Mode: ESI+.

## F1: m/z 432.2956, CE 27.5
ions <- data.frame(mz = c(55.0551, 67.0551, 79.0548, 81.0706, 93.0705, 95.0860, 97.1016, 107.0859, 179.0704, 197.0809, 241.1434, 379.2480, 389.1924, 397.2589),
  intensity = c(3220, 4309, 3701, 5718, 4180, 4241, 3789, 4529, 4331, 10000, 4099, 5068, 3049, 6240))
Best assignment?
Ion formula probably C22H42NO7+. Estimated probability 0.60.
Fragment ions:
  55.0551 = C4H7+
  67.0551 = C5H7+
  79.0548 = C6H7+
  81.0706 = C6H9+
  93.0705 = C7H9+
  95.0860 = C7H11+
  97.1016 = C7H13+
  107.0859 = C8H11+
  179.0704 = C10H11O3+
  197.0809 = C10H13O4+
  241.1434 = C13H21O4+
  379.2480 = C22H35O5+ (loss of 2 H2O + NH3)
  397.2589 = C22H37O6+ (loss of H2O + NH3)

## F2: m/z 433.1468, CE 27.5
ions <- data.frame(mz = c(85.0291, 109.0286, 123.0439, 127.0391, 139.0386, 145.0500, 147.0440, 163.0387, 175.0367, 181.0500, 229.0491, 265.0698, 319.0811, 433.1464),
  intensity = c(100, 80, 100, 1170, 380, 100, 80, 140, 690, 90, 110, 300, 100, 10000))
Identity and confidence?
Ion formula probably C20H26NaO9+. Estimated probability 0.70.
Fragment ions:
  85.0291 = C4H5O2+
  109.0286 = C6H5O2+
  123.0439 = C7H7O2+
  127.0391 = C6H7O3+
  139.0386 = C7H7O3+
  145.0500 = C6H9O4+
  147.0440 = C9H7O2+
  163.0387 = C9H7O3+
  175.0367 = C8H8NaO3+
  181.0500 = C9H9O4+
  229.0491 = C13H9O4+
  319.0811 = C16H15O7+
  433.1464 = C20H26NaO9+ precursor

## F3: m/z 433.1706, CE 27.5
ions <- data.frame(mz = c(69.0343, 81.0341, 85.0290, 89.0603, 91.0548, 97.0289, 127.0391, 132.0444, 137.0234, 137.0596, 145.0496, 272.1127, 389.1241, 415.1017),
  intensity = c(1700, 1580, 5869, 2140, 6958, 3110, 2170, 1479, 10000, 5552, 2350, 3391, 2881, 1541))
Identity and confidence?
Ion formula probably C19H29O11+. Estimated probability 0.84.
Ranked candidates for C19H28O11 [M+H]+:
  Benzyl gentiobioside, OCC1OC(OCC2OC(OCc3ccccc3)C(O)C(O)C2O)C(O)C(O)C1O: 15%
  OCC1OC(OC2C(CO)OC(OCc3ccccc3)C(O)C2O)C(O)C(O)C1O: 10%
  OCCc1ccc(OC2OC(COC3OC(CO)C(O)C3O)C(O)C(O)C2O)cc1: 3%
  none of these: 72%
Fragment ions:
  69.0343 = C4H5O+
  81.0341 = C5H5O+
  85.0290 = C4H5O2+
  89.0603 = C4H9O2+
  91.0548 = C7H7+
  97.0289 = C5H5O2+
  127.0391 = C6H7O3+
  137.0234 = C7H5O3+
  137.0596 = C8H9O2+
  145.0496 = C6H9O4+

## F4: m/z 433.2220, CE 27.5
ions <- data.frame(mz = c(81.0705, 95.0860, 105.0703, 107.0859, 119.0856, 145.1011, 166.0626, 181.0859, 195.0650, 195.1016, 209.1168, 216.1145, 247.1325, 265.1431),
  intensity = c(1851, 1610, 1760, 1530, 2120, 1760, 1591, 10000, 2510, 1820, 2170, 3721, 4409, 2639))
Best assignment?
[M+H]+ of C24H32O7, probably 3,4-dimethyl-2,5-bis(3,4,5-trimethoxyphenyl)oxolane, COc1cc(C2OC(c3cc(OC)c(OC)c(OC)c3)C(C)C2C)cc(OC)c1OC. Class: Furanoid lignans. Estimated probability 0.83.
Ranked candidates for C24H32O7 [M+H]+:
  3,4-dimethyl-2,5-bis(3,4,5-trimethoxyphenyl)oxolane, COc1cc(C2OC(c3cc(OC)c(OC)c(OC)c3)C(C)C2C)cc(OC)c1OC: 83%
  COc1cc(OC)c(C2OC(C)C(c3cc(OC)c(OC)cc3OC)C2C)cc1OC: 6%
  none of these: 11%
Fragment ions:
  81.0705 = C6H9+
  95.0860 = C7H11+
  105.0703 = C8H9+
  107.0859 = C8H11+
  119.0856 = C9H11+
  145.1011 = C11H13+
  166.0626 = C9H10O3+•
  181.0859 = C10H13O3+
  195.0650 = C10H11O4+
  195.1016 = C11H15O3+
  209.1168 = C12H17O3+
  216.1145 = C14H16O2+•
  247.1325 = C15H19O3+
  265.1431 = C15H21O4+ from *C1OC(c2cc(OC)c(OC)c(OC)c2)C(C)C1C

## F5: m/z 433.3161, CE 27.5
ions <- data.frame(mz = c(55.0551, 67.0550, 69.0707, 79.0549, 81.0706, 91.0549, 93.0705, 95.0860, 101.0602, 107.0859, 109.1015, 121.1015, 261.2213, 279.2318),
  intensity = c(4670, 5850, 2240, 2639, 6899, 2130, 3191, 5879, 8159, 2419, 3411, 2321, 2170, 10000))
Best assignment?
Small ions: 121.1015 C9H13+, 109.1015 C8H13+, 107.0859 C8H11+, 101.0602 C5H9O2+, 95.0860 C7H11+, 93.0705 C7H9+, 91.0549 C7H7+, 81.0706 C6H9+. Possible markers: 91.0549 (benzyl or tropylium).

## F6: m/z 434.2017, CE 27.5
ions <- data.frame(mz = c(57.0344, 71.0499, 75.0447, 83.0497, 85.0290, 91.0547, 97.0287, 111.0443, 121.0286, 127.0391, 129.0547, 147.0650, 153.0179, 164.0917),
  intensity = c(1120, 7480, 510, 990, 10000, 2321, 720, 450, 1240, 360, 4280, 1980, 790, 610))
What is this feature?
[M+NH4]+ of C19H28O10; a weak lead is CC1OC(OC2C(OCc3ccccc3)OC(CO)C(O)C2O)C(O)C(O)C1O or something close to it. Class: Organooxygen compounds. Estimated probability 0.52.
Ranked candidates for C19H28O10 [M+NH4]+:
  hydrangeifolin I, CC1OC(OCC2OC(OCc3ccccc3)C(O)C(O)C2O)C(O)C(O)C1O: 15%
  CC1OC(OC2C(OCc3ccccc3)OC(CO)C(O)C2O)C(O)C(O)C1O: 12%
  none of these: 73%
Fragment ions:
  57.0344 = C3H5O+
  71.0499 = C4H7O+
  75.0447 = C3H7O2+
  83.0497 = C5H7O+
  85.0290 = C4H5O2+
  91.0547 = C7H7+
  97.0287 = C5H5O2+
  111.0443 = C6H7O2+
  121.0286 = C7H5O2+
  129.0547 = C6H9O3+
  147.0650 = C6H11O4+
  153.0179 = C7H5O4+
  164.0917 = C6H14NO4+

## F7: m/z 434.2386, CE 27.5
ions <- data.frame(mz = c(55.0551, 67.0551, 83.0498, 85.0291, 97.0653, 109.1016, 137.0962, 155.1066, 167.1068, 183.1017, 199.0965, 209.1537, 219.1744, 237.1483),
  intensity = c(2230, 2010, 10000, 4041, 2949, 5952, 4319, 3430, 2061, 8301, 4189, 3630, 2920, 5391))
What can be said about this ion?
C20H36NO9+; most likely C20H32O9 as [M+NH4]+. No structure assigned. Estimated probability 0.88.
Fragment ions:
  55.0551 = C4H7+
  67.0551 = C5H7+
  83.0498 = C5H7O+
  85.0291 = C4H5O2+
  97.0653 = C6H9O+
  109.1016 = C8H13+
  137.0962 = C9H13O+
  155.1066 = C9H15O2+
  167.1068 = C10H15O2+
  183.1017 = C10H15O3+
  199.0965 = C10H15O4+
  209.1537 = C13H21O2+
  219.1744 = C15H23O+
  237.1483 = C14H21O3+

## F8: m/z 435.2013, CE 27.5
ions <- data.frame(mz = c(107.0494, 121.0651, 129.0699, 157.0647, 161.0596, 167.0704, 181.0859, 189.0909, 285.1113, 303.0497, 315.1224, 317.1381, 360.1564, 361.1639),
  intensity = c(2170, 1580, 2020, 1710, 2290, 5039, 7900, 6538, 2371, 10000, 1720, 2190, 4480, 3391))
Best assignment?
The ion is C23H31O8+. Estimated probability 0.99.
Fragment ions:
  107.0494 = C7H7O+
  121.0651 = C8H9O+
  129.0699 = C10H9+
  157.0647 = C11H9O+
  161.0596 = C10H9O2+
  167.0704 = C9H11O3+
  181.0859 = C10H13O3+
  189.0909 = C12H13O2+
  315.1224 = C18H19O5+
  317.1381 = C18H21O5+
  360.1564 = C20H24O6+•
  361.1639 = C20H25O6+ (loss of C3H6O2)

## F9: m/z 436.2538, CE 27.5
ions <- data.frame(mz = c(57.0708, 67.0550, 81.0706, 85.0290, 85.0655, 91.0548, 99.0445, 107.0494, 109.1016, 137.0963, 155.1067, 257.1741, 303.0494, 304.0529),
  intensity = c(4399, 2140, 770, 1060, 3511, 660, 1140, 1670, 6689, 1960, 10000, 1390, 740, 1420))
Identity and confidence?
Small ions: 155.1067 C9H15O2+, 137.0963 C9H13O+, 109.1016 C8H13+, 107.0494 C7H7O+, 99.0445 C5H7O2+, 91.0548 C7H7+, 85.0655 C5H9O+, 85.0290 C4H5O2+, 81.0706 C6H9+.

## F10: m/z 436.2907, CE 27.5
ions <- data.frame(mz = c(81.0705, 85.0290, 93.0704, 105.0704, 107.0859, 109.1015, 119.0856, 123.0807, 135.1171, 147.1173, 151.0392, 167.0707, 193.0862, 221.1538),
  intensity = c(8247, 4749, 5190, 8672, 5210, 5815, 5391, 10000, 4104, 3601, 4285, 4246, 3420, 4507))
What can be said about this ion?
Candidate ion formulas, none certain: C21H42NO8+, score 0.79. The first would be C21H38O8 as [M+NH4]+. If C21H42NO8+: assigned ions: 221.1538 C14H21O2+, 193.0862 C11H13O3+, 167.0707 C9H11O3+, 151.0392 C8H7O3+, 147.1173 C11H15+, 135.1171 C10H15+, 123.0807 C8H11O+, 119.0856 C9H11+, 109.1015 C8H13+, 107.0859 C8H11+, 105.0704 C8H9+, 93.0704 C7H9+, 85.0290 C4H5O2+, 81.0705 C6H9+.

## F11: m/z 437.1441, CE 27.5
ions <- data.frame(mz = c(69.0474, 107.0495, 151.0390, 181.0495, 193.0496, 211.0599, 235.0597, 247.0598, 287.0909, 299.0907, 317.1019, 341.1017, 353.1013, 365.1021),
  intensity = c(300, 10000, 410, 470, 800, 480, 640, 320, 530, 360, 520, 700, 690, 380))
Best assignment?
Likely Nothofagin, O=C(CCc1ccc(O)cc1)c1c(O)cc(O)c(C2OC(CO)C(O)C(O)C2O)c1O or a close isomer (C21H24O10, [M+H]+). Class: Linear 1,3-diarylpropanoids. Estimated probability 0.73.
Ranked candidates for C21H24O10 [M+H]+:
  Nothofagin, O=C(CCc1ccc(O)cc1)c1c(O)cc(O)c(C2OC(CO)C(O)C(O)C2O)c1O: 47%
  Phloridzin, O=C(CCc1ccc(O)cc1)c1c(O)cc(O)cc1OC1OC(CO)C(O)C(O)C1O: 3%
  none of these: 50%
Fragment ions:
  107.0495 = C7H7O+
  151.0390 = C8H7O3+
  181.0495 = C9H9O4+
  193.0496 = C10H9O4+
  211.0599 = C10H11O5+
  235.0597 = C12H11O5+
  287.0909 = C16H15O5+
  317.1019 = C17H17O6+
  341.1017 = C19H17O6+ (loss of C2H8O4)
  353.1013 = C20H17O6+ (loss of CH8O4)

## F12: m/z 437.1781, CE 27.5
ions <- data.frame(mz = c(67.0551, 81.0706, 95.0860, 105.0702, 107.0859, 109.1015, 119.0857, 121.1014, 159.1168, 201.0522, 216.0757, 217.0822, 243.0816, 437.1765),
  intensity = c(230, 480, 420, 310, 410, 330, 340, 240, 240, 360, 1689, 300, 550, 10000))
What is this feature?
Ion formula probably C20H30NaO9+. Estimated probability 0.63.
Fragment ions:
  67.0551 = C5H7+
  81.0706 = C6H9+
  95.0860 = C7H11+
  105.0702 = C8H9+
  107.0859 = C8H11+
  109.1015 = C8H13+
  119.0857 = C9H11+
  121.1014 = C9H13+
  159.1168 = C12H15+
  201.0522 = C10H10NaO3+
  216.0757 = C11H13NaO3+•
  437.1765 = C20H30NaO9+ precursor

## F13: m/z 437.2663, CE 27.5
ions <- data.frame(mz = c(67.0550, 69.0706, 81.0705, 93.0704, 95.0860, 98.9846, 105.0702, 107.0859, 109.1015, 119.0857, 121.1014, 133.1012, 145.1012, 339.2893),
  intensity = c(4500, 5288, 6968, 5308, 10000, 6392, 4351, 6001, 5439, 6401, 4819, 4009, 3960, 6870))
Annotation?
C21H42O7P+; most likely C21H41O7P as [M+H]+. No structure assigned. Estimated probability 0.87.
Fragment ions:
  67.0550 = C5H7+
  69.0706 = C5H9+
  81.0705 = C6H9+
  93.0704 = C7H9+
  95.0860 = C7H11+
  98.9846 = H4O4P+
  105.0702 = C8H9+
  107.0859 = C8H11+
  109.1015 = C8H13+
  119.0857 = C9H11+
  121.1014 = C9H13+
  133.1012 = C10H13+
  145.1012 = C11H13+
  339.2893 = C21H39O3+ (loss of H3PO4)

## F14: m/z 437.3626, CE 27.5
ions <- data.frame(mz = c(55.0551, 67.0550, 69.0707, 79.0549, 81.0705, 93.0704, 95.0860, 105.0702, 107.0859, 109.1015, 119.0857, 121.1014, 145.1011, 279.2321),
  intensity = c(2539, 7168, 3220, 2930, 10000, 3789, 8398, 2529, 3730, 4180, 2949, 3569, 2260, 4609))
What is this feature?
A weak lead: MG 24:3, C27H48O4, [M+H]+. Estimated probability 0.69.
Fragment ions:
  55.0551 = C4H7+
  67.0550 = C5H7+
  69.0707 = C5H9+
  79.0549 = C6H7+
  81.0705 = C6H9+
  93.0704 = C7H9+
  95.0860 = C7H11+
  105.0702 = C8H9+
  107.0859 = C8H11+
  109.1015 = C8H13+
  119.0857 = C9H11+
  121.1014 = C9H13+
  145.1011 = C11H13+
  279.2321 = C18H31O2+

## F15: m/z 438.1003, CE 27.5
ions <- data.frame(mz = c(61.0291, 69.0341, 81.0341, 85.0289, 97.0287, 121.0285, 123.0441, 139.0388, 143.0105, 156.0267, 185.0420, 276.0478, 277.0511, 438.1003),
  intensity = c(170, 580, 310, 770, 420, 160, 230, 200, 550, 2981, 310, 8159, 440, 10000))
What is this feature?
Ion formula probably C17H21NNaO11+. Estimated probability 0.75.
Fragment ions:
  69.0341 = C4H5O+
  85.0289 = C4H5O2+
  97.0287 = C5H5O2+
  143.0105 = C7H4NaO2+
  156.0267 = C4H7NNaO4+
  276.0478 = C11H11NNaO6+
  438.1003 = C17H21NNaO11+ precursor

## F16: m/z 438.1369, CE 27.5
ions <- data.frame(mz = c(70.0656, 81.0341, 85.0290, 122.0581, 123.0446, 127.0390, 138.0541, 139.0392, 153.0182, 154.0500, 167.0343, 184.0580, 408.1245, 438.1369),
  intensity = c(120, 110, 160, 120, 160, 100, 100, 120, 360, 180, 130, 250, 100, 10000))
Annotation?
Small ions: 154.0500 C7H8NO3+, 139.0392 C7H7O3+, 127.0390 C6H7O3+, 123.0446 C7H7O2+, 85.0290 C4H5O2+, 81.0341 C5H5O+, 70.0656 C4H8N+. Possible markers: 70.0656 (proline immonium). Candidate ion formulas, none certain: C18H25NNaO10+, score 0.25.

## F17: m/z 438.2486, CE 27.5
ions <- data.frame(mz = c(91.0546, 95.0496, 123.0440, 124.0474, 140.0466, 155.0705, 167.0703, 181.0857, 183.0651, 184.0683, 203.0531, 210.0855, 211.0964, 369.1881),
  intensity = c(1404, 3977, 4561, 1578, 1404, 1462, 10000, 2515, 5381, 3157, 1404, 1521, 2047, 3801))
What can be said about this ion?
Ion formula probably C23H36NO7+. Estimated probability 0.86.
Fragment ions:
  91.0546 = C7H7+
  95.0496 = C6H7O+
  123.0440 = C7H7O2+
  140.0466 = C7H8O3+•
  155.0705 = C8H11O3+
  167.0703 = C9H11O3+
  181.0857 = C10H13O3+
  183.0651 = C9H11O4+
  211.0964 = C11H15O4+

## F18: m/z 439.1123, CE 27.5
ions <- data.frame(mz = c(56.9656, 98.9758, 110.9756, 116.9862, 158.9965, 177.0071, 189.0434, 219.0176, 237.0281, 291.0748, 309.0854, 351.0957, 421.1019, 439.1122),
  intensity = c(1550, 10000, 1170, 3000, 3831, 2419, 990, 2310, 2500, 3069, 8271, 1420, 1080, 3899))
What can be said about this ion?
Probably not a sample metabolite as such: calcium adduct ion, CaC15H27O12+. Estimated probability 0.79.

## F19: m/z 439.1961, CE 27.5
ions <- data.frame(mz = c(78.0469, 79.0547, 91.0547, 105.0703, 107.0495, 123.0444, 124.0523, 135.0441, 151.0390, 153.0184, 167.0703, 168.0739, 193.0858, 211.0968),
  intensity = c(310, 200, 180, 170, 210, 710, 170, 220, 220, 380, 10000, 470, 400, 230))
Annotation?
C22H31O9+; most likely C22H30O9 as [M+H]+. No structure assigned. Estimated probability 0.72.
Fragment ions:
  123.0444 = C7H7O2+
  167.0703 = C9H11O3+
  193.0858 = C11H13O3+

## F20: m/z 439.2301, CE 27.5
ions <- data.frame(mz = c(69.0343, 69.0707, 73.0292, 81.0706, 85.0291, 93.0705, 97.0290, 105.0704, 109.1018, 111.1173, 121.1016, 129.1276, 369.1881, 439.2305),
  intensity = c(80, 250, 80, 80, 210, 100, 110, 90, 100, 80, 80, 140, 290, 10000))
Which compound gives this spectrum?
Ion formula probably C21H36NaO8+. Estimated probability 0.87.
Fragment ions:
  69.0343 = C4H5O+
  69.0707 = C5H9+
  73.0292 = C3H5O2+
  81.0706 = C6H9+
  85.0291 = C4H5O2+
  93.0705 = C7H9+
  97.0290 = C5H5O2+
  105.0704 = C8H9+
  109.1018 = C8H13+
  111.1173 = C8H15+
  121.1016 = C9H13+
  129.1276 = C8H17O+
  369.1881 = C17H30NaO7+ (loss of C4H6O)
  439.2305 = C21H36NaO8+ precursor

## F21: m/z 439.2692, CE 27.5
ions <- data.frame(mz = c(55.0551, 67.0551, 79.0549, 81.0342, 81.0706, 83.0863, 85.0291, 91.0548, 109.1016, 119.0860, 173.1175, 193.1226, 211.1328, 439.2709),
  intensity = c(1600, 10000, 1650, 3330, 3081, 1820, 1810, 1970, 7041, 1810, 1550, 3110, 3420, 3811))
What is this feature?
C24H39O7+; most likely C24H38O7 as [M+H]+. No structure assigned. Estimated probability 0.75.
Fragment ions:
  55.0551 = C4H7+
  67.0551 = C5H7+
  79.0549 = C6H7+
  81.0342 = C5H5O+
  81.0706 = C6H9+
  83.0863 = C6H11+
  85.0291 = C4H5O2+
  91.0548 = C7H7+
  109.1016 = C8H13+
  119.0860 = C9H11+
  173.1175 = C9H17O3+
  193.1226 = C12H17O2+
  211.1328 = C12H19O3+
  439.2709 = C24H39O7+ precursor

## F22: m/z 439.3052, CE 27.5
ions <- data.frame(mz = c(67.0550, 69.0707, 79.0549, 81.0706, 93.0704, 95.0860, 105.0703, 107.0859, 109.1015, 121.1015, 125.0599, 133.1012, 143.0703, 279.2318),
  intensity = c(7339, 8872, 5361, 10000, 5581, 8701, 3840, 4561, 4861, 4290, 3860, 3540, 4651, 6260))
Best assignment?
Ion formula probably C25H43O6+. Estimated probability 0.84.
Ranked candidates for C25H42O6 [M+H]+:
  Herboxidiene, COC(C(C)O)C(C)C1OC1(C)CC(C)C=CC=C(C)C1OC(CC(=O)O)CCC1C: 14%
  none of these: 86%
Fragment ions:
  67.0550 = C5H7+
  69.0707 = C5H9+
  79.0549 = C6H7+
  81.0706 = C6H9+
  93.0704 = C7H9+
  95.0860 = C7H11+
  105.0703 = C8H9+
  107.0859 = C8H11+
  109.1015 = C8H13+
  121.1015 = C9H13+
  125.0599 = C7H9O2+
  133.1012 = C10H13+
  143.0703 = C7H11O3+
  279.2318 = C18H31O2+

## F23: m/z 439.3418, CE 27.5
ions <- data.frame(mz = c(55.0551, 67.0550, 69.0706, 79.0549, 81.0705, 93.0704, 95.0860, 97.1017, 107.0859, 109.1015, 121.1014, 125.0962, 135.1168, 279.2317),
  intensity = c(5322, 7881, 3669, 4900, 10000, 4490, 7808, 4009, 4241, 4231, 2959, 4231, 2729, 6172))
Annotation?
Small ions: 135.1168 C10H15+, 125.0962 C8H13O+, 121.1014 C9H13+, 109.1015 C8H13+, 107.0859 C8H11+, 97.1017 C7H13+, 95.0860 C7H11+, 93.0704 C7H9+, 81.0705 C6H9+, 79.0549 C6H7+.

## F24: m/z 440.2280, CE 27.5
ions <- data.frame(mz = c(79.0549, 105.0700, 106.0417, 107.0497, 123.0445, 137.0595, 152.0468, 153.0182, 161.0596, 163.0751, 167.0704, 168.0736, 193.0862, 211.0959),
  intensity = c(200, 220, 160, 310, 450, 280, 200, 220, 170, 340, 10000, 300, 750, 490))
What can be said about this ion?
[M+NH4]+ of C22H30O8; best candidate, uncertain: 5,5'-Dimethoxysecoisolariciresinol, COc1cc(CC(CO)C(CO)Cc2cc(OC)c(O)c(OC)c2)cc(OC)c1O. Estimated probability 0.50.
Ranked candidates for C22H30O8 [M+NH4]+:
  5,5'-Dimethoxysecoisolariciresinol, COc1cc(CC(CO)C(CO)Cc2cc(OC)c(O)c(OC)c2)cc(OC)c1O: 50%
  none of these: 50%
Fragment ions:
  123.0445 = C7H7O2+
  167.0704 = C9H11O3+
  193.0862 = C11H13O3+
  211.0959 = C11H15O4+

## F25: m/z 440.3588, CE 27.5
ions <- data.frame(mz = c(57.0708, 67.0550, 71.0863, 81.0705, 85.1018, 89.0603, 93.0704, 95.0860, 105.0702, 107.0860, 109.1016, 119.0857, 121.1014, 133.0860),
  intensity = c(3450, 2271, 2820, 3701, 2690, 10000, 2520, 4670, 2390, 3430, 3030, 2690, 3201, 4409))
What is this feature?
Small ions: 133.0860 C6H13O3+, 121.1014 C9H13+, 119.0857 C9H11+, 109.1016 C8H13+, 107.0860 C8H11+, 105.0702 C8H9+, 95.0860 C7H11+, 93.0704 C7H9+, 89.0603 C4H9O2+, 85.1018 C6H13+, 81.0705 C6H9+. Possible markers: 133.0860 (polyethylene glycol unit), 89.0603 (polyethylene glycol unit).

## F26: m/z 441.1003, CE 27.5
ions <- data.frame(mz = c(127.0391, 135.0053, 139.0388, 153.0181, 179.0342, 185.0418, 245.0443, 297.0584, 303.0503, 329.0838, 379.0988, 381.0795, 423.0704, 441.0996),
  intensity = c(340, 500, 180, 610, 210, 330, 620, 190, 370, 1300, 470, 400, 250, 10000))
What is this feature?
Ion formula probably C17H22NaO12+. Estimated probability 0.83.
Fragment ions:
  127.0391 = C6H7O3+
  135.0053 = C5H4NaO3+
  139.0388 = C7H7O3+
  153.0181 = C7H5O4+
  179.0342 = C9H7O4+
  185.0418 = C6H10NaO5+
  297.0584 = C11H14NaO8+
  303.0503 = C15H11O7+
  329.0838 = C12H18NaO9+
  381.0795 = C15H18NaO10+ (loss of C2H4O2)
  441.0996 = C17H22NaO12+ precursor

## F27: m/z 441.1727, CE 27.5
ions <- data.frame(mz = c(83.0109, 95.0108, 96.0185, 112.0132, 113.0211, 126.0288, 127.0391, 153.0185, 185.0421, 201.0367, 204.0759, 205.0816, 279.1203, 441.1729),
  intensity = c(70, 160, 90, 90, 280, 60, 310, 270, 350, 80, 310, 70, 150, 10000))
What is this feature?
[M+Na]+ of C19H30O10; a weak lead is COc1cc(CCCO)ccc1OC(CO)COC1OC(CO)C(O)C(O)C1O or something close to it. Estimated probability 0.51.
Ranked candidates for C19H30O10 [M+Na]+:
  COc1cc(CCCO)ccc1OC(CO)COC1OC(CO)C(O)C(O)C1O: 17%
  CCC(O)c1ccc(OC(CO)COC2OC(CO)C(O)C(O)C2O)c(OC)c1: 4%
  none of these: 79%
Fragment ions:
  83.0109 = C2H4NaO2+
  95.0108 = C3H4NaO2+
  113.0211 = C3H6NaO3+
  127.0391 = C6H7O3+
  153.0185 = C7H5O4+
  185.0421 = C6H10NaO5+
  201.0367 = C6H10NaO6+
  204.0759 = C10H13NaO3+•
  279.1203 = C13H20NaO5+
  441.1729 = C19H30NaO10+ precursor

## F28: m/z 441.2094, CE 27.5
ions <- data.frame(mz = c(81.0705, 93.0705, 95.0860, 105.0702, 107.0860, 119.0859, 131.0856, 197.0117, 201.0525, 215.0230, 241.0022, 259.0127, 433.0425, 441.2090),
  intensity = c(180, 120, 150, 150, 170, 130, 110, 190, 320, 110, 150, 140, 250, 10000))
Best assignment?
Small ions: 131.0856 C10H11+, 119.0859 C9H11+, 107.0860 C8H11+, 105.0702 C8H9+, 95.0860 C7H11+, 93.0705 C7H9+, 81.0705 C6H9+.

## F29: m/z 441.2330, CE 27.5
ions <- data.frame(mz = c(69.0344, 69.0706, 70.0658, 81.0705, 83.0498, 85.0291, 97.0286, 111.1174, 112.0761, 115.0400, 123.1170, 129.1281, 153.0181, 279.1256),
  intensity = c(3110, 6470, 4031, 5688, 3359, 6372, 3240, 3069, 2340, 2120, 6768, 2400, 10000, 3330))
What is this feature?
Small ions: 129.1281 C8H17O+, 123.1170 C9H15+, 112.0761 C6H10NO+, 111.1174 C8H15+, 97.0286 C5H5O2+, 85.0291 C4H5O2+, 83.0498 C5H7O+, 81.0705 C6H9+.

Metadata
Organism listed for the study: Callistemon rigidus
MS platform: Q Exactive
Project: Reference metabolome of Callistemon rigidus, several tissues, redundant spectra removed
